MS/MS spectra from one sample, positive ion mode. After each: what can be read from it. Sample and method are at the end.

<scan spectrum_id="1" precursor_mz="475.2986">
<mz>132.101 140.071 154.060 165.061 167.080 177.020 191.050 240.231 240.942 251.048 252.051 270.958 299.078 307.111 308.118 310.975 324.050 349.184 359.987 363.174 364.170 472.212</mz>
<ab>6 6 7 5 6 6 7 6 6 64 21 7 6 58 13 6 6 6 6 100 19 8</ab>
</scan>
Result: Best ion formula, uncertain: C28H44O4P+. A better scan would help confirm this. It comes off at 12.7 min.
Possible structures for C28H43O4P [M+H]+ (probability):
  CC(C)(C)CC(C)(C)c1ccc(OP(=O)(O)Oc2ccc(C(C)(C)CC(C)(C)C)cc2)cc1 (0.22)
  bis(4-tert-butylphenyl) 2-ethylhexyl phosphate, CCCCC(CC)COP(=O)(Oc1ccc(C(C)(C)C)cc1)Oc1ccc(C(C)(C)C)cc1 (0.11)
  bis(4-octylphenyl) hydrogen phosphate, CCCCCCCCc1ccc(OP(=O)(O)Oc2ccc(CCCCCCCC)cc2)cc1 (0.10)
  bis[4-(2-methylheptan-2-yl)phenyl] hydrogen phosphate, CCCCCC(C)(C)c1ccc(OP(=O)(O)Oc2ccc(C(C)(C)CCCCC)cc2)cc1 (0.03)
  something else (0.54)

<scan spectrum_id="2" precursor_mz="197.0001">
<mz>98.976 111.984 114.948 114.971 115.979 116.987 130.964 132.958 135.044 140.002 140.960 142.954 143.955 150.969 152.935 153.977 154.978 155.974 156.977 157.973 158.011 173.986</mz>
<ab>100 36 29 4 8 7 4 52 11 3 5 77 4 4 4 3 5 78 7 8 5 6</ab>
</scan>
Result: Reads as inorganic or metal-containing ion. It comes off at 13.2 min.

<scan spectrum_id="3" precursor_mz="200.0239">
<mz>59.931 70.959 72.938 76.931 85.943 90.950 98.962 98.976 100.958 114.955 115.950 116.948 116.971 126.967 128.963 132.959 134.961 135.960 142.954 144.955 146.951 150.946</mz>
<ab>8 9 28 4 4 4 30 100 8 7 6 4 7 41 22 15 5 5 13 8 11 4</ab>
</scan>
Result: Reads as inorganic or metal-containing ion. A better scan would help confirm this. It comes off at 12.8 min.

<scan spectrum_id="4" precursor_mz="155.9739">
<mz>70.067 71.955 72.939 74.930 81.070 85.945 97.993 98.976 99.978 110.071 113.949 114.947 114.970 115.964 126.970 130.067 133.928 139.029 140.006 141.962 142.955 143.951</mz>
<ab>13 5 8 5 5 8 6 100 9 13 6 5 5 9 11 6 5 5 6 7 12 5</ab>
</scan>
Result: Reads as inorganic or metal-containing ion. It comes off at 12.9 min.

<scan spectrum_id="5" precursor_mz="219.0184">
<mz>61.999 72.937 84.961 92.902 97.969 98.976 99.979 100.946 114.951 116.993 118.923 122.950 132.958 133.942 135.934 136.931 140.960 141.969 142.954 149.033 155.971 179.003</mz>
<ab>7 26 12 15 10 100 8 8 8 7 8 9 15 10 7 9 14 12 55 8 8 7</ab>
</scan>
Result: Reads as inorganic or metal-containing ion. It comes off at 13.3 min.

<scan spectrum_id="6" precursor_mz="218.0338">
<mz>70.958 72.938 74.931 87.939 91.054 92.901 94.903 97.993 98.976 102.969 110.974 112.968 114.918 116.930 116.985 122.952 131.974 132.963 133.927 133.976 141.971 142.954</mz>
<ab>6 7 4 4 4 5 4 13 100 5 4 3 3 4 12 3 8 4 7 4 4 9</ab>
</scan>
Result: Reads as inorganic or metal-containing ion. It comes off at 13.0 min.

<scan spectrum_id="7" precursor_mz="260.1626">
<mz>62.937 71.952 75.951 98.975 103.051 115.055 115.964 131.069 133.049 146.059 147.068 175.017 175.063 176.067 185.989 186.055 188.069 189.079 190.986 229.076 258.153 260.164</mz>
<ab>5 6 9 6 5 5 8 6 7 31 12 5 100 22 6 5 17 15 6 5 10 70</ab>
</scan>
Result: C16H22NO2+; most likely C16H21NO2 as [M+H]+. No structure assigned. Likely class: Quinolines and derivatives. It comes off at 12.6 min.
Possible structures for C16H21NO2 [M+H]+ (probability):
  2-heptyl-3-hydroxy-4(1H)-Quinolone, CCCCCCCc1nc2ccccc2c(O)c1O (0.14)
  something else (0.86)

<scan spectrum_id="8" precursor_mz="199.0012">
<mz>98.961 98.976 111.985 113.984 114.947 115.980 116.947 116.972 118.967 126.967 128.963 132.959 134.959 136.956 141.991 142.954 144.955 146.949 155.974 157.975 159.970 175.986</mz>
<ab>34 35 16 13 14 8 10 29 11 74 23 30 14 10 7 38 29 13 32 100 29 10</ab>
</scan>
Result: Reads as inorganic or metal-containing ion. A better scan would help confirm this. It comes off at 12.8 min.

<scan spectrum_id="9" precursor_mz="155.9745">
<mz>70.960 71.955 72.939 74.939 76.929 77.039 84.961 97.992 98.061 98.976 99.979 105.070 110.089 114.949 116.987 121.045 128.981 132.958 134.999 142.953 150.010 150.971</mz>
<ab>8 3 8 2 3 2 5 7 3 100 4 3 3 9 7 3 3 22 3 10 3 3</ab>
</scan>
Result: Reads as inorganic or metal-containing ion. It comes off at 13.0 min.

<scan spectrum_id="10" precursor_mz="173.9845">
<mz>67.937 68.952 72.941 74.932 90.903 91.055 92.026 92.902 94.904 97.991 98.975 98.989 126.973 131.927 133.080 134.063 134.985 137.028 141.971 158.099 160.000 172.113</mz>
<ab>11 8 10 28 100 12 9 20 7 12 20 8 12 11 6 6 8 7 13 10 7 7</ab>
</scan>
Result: Reads as inorganic or metal-containing ion. It comes off at 13.1 min.

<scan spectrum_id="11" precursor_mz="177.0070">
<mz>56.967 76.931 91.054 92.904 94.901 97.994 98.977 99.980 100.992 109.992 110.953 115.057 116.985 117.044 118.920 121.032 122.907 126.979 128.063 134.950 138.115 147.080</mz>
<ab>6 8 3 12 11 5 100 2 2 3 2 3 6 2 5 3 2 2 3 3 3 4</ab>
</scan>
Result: Reads as inorganic or metal-containing ion. It comes off at 13.0 min.

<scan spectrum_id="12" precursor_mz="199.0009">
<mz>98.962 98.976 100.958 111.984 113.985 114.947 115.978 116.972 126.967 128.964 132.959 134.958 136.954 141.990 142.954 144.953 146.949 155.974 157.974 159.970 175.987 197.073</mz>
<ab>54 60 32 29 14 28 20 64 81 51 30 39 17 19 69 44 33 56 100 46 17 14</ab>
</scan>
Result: Reads as inorganic or metal-containing ion. A better scan would help confirm this. It comes off at 12.7 min.

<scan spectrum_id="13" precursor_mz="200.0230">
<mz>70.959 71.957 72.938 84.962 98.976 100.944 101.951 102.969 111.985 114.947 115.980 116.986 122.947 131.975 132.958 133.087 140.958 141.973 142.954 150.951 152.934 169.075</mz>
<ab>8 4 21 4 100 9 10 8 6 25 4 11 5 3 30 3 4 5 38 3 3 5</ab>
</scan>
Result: Reads as inorganic or metal-containing ion. It comes off at 13.3 min.

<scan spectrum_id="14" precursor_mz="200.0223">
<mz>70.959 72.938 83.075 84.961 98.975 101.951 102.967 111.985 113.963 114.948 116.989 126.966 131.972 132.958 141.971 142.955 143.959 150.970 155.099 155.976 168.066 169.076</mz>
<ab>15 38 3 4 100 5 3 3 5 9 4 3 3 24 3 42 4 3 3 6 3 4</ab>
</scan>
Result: Reads as inorganic or metal-containing ion. It comes off at 13.3 min.

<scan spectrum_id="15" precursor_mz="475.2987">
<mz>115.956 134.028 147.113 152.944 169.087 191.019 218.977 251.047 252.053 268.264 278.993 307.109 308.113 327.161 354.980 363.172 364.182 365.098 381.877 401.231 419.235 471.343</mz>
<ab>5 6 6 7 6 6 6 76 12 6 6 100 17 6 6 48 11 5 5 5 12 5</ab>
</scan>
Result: Mass differences fit C4H8 to 419.235. C28H44O4P+; most likely C28H43O4P as [M+H]+. No structure assigned. It comes off at 12.6 min.
Possible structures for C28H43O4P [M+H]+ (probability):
  bis(2,4-ditert-butylphenyl) hydrogen phosphate, CC(C)(C)c1ccc(OP(=O)(O)Oc2ccc(C(C)(C)C)cc2C(C)(C)C)c(C(C)(C)C)c1 (0.38)
  something else (0.62)

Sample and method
Sample origin: Pseudomonas aeruginosa
Instrument: maXis
Method: Bruker maXis LC-MS/MS
Strain: PA14
Study: MIMB Feature Based Molecular Networking for Metabolite Annotation Sample Data
Keywords: Pseudomonas aeruginosa
